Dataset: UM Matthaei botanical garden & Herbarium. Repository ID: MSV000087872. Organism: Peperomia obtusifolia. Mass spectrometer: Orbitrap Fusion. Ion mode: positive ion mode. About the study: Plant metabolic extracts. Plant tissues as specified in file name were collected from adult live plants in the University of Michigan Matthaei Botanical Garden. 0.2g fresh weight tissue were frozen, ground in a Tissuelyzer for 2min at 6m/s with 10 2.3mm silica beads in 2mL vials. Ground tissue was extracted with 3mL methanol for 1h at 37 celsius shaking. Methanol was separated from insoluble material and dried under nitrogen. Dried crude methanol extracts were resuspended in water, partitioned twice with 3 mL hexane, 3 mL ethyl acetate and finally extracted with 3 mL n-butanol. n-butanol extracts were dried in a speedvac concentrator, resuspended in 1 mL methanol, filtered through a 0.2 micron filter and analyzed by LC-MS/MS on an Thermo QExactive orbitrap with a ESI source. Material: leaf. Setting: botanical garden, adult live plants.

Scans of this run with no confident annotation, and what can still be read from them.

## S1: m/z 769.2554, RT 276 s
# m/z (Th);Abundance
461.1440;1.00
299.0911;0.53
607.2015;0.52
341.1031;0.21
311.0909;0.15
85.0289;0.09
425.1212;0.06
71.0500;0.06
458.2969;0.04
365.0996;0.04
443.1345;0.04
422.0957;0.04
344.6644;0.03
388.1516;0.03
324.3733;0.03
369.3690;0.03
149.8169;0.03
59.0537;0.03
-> Likely formula C35H44O19 ([M+H]+, ion C35H45O19+). Estimated probability 0.90.

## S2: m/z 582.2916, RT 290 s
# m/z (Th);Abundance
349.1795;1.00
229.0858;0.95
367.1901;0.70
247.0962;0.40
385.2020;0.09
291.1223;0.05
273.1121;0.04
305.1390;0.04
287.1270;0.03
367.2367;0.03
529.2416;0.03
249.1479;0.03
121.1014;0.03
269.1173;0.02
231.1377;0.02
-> Likely formula C29H40O11 ([M+NH4]+, ion C29H44NO11+). Much of the strong signal is not assigned to this ion.

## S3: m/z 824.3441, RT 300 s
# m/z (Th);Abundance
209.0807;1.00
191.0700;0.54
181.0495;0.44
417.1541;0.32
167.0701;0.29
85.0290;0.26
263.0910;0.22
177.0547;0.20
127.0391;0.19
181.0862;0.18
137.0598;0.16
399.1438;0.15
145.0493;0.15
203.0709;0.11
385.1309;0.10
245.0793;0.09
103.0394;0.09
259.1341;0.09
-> Small ions: 127.0391 C6H7O3+, 103.0394 C4H7O3+, 85.0290 C4H5O2+.

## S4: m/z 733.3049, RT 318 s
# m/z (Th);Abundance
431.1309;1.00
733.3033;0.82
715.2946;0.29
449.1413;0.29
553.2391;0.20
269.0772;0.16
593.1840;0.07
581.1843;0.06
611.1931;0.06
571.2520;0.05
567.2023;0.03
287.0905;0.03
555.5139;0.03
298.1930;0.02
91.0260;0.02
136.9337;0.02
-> Likely formula C35H50O15 ([M+Na]+, ion C35H50NaO15+). Estimated probability 0.86.

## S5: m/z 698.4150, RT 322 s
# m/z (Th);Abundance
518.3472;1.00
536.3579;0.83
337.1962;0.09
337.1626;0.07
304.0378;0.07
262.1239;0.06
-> Best ion formula, uncertain: C36H60NO12+. This scan alone may not settle the call. Estimated probability 0.67.

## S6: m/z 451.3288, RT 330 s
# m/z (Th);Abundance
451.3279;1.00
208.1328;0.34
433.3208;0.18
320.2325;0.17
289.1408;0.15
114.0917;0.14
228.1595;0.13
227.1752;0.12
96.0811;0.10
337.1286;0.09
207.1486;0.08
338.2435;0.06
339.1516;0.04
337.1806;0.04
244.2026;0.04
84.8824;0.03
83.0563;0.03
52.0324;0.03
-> Best ion formula, uncertain: C24H43N4O4+. Estimated probability 0.64.

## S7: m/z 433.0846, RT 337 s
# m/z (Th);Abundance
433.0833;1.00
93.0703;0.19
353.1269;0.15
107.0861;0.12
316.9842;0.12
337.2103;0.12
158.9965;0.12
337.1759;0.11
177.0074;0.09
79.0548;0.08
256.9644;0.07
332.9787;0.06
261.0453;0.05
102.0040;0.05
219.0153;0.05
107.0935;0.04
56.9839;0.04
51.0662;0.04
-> Precursor loses SO3 to 353.1269. Small ions: 107.0861 C8H11+, 93.0703 C7H9+, 79.0548 C6H7+.

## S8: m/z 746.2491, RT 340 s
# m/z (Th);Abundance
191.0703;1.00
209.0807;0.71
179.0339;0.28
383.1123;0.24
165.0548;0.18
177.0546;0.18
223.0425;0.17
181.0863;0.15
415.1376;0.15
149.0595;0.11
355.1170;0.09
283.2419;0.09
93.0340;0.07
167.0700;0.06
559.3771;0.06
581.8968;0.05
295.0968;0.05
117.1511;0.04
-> Likely formula C32H40O19 ([M+NH4]+, ion C32H44NO19+). Estimated probability 0.84.

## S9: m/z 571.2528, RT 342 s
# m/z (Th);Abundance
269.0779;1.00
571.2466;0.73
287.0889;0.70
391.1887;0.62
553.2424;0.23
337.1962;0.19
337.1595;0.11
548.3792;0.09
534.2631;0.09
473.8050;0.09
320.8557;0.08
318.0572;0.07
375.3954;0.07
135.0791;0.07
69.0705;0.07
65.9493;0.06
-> Tentative formulas, best first: C25H40N4O9P+ (73% of fragment height); C30H34F3N4O4+ (73% of fragment height). Precursor loses H2O to 553.2424, C6H12O6 to 391.1887. Small ions: 69.0705 C5H9+.

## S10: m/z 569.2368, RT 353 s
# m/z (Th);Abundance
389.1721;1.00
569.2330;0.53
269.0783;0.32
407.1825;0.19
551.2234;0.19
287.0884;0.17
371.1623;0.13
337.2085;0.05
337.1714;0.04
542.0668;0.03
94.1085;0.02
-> Best ion formula, uncertain: C29H38NaO10+. Estimated probability 0.58.

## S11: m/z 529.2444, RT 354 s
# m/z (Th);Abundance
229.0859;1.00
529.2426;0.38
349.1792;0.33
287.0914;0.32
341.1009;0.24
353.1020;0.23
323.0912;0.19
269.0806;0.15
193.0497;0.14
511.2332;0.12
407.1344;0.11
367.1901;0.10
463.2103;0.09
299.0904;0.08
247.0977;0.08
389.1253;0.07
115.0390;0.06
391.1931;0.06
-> Best ion formula, uncertain: C29H37O9+. This scan alone may not settle the call. Estimated probability 0.66.

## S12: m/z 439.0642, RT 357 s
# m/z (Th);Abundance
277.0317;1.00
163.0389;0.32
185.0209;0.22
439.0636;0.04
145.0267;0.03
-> Best ion formula, uncertain: C20H16NaO10+. Estimated probability 0.53.

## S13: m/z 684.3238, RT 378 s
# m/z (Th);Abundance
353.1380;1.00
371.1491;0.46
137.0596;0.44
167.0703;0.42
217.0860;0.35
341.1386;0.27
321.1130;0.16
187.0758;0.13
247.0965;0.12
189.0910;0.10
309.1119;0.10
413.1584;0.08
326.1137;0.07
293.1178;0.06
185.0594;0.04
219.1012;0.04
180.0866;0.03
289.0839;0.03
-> Tentative formulas, best first: C33H50NO14+ (92% of fragment height). Top candidate: [M+NH4]+ of C33H46O14.

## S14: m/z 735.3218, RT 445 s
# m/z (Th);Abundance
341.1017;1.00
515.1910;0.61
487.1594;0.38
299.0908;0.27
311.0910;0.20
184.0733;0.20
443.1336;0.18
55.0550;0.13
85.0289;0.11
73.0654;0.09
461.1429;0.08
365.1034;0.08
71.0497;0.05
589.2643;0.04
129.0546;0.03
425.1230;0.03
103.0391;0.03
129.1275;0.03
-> Tentative formulas, best first: C37H51O15+ (95% of fragment height). Top candidate: [M+H]+ of C37H50O15. Small ions: 85.0289 C4H5O2+, 73.0654 C4H9O+, 55.0550 C4H7+.
